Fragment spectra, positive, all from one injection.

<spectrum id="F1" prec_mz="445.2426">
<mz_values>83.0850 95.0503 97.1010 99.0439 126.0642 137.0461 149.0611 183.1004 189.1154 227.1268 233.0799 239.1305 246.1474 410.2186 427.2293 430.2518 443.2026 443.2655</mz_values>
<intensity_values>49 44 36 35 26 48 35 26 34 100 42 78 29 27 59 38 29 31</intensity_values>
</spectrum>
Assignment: Neutral losses: H2O to 427.2293. By mass alone: 97.1010 C7H13+, 83.0850 C6H11+. Observed at 3.8 min.

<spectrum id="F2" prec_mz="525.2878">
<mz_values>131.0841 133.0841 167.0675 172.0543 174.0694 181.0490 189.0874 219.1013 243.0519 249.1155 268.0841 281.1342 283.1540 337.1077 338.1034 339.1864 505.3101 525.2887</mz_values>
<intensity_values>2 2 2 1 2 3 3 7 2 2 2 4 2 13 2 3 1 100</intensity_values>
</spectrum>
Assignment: Likely undecaethylene glycol, OCCOCCOCCOCCOCCOCCOCCOCCOCCOCCOCCO (C22H46O12, [M+Na]+). This ion alone may not settle the call. Observed at 2.8 min.
Peaks:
  m/z 131.0841 C10H11+
  m/z 181.0490 C9H9O4+
  m/z 219.1013 C13H15O3+
  m/z 283.1540 C15H23O5+
  m/z 337.1077 C11H22NaO10+ (C11H24O2 lost)
  m/z 525.2887 C22H46NaO12+ precursor

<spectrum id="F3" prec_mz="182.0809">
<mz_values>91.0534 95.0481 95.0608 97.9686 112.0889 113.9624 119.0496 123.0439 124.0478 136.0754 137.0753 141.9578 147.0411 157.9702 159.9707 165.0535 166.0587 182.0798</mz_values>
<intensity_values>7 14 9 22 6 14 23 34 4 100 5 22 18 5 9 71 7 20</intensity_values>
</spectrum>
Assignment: Likely Tyrosine, NC(Cc1ccc(O)cc1)C(=O)O (C9H11NO3, [M+H]+). Likely class: Carboxylic acids and derivatives. Observed at 0.5 min.
Peaks:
  m/z 91.0534 C7H7+ benzyl/tropylium
  m/z 95.0481 C6H7O+ from *c1ccc(O)cc1
  m/z 119.0496 C8H7O+ (CH5NO2 lost)
  m/z 123.0439 C7H7O2+ (C2H5NO lost)
  m/z 136.0754 C8H10NO+ tyrosine immonium
  m/z 165.0535 C9H9O3+ (NH3 lost)
  m/z 182.0798 C9H12NO3+ precursor
Possible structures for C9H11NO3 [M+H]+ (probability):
  Tyrosine, NC(Cc1ccc(O)cc1)C(=O)O 0.89
  other 0.11

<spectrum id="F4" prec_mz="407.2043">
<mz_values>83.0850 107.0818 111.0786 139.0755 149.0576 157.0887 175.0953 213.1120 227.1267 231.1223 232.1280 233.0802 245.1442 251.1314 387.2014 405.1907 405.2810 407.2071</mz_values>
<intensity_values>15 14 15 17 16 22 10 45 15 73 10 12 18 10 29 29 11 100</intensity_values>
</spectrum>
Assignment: By mass alone: 83.0850 C6H11+. Observed at 3.3 min.

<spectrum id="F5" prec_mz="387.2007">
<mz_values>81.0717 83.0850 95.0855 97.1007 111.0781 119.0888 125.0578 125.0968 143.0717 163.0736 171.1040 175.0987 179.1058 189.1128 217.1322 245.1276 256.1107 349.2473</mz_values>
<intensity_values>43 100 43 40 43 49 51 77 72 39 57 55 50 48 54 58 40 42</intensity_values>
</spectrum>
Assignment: By mass alone: 125.0968 C8H13O+, 97.1007 C7H13+, 95.0855 C7H11+, 83.0850 C6H11+. Observed at 3.3 min.

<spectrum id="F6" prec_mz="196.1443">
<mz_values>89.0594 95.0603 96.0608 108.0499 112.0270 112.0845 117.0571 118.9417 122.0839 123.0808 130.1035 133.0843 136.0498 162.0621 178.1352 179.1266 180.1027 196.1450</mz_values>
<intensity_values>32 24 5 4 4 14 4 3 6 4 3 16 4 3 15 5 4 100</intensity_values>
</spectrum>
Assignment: Likely formula C10H17N3O ([M+H]+, ion C10H18N3O+). Observed at 2.5 min.

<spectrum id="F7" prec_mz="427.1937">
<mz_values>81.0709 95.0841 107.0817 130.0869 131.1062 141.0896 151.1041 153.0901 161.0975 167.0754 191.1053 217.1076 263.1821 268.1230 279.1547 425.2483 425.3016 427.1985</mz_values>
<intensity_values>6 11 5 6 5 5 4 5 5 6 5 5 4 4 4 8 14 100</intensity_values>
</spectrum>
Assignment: By mass alone: 130.0869 C6H12NO2+. Observed at 3.3 min.

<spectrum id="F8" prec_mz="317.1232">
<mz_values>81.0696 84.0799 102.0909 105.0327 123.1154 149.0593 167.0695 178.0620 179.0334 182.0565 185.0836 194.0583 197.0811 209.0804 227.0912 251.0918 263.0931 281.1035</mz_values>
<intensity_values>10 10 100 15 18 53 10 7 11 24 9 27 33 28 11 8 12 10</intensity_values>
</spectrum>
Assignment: By mass alone: 84.0799 C5H10N+, 81.0696 C6H9+. Observed at 2.7 min.

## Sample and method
Source: Homo sapiens
Mass spectrometer: maXis
Sample metadata: extract: 90% EtOH; clinical group: vaginal birth; treatment: antibiotic use within <1 month; material: stool
Study: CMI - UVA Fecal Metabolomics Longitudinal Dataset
Tags: CMI, GNPS, Fecal, Metabolomics
